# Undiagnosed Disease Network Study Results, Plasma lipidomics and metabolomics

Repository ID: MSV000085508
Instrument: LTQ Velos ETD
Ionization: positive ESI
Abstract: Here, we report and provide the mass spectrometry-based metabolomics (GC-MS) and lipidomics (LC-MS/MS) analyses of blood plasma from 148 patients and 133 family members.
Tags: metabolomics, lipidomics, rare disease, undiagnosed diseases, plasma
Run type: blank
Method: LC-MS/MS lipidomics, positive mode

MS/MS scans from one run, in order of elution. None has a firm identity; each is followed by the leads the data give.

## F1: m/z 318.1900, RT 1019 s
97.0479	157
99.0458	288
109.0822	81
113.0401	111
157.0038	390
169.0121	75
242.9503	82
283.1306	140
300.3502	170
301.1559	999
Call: Composition C15H28NO6+; not identified further. This scan alone may not settle the call. Some main peaks are unassigned, so the spectrum may be mixed.

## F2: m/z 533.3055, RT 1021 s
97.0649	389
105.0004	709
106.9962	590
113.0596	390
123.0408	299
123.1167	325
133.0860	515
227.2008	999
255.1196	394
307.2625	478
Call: Small ions: 123.1167 C9H15+.

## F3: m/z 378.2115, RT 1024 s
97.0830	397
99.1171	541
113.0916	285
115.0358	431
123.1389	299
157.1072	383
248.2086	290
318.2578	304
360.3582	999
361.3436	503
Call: Small ions: 99.1171 C7H15+.
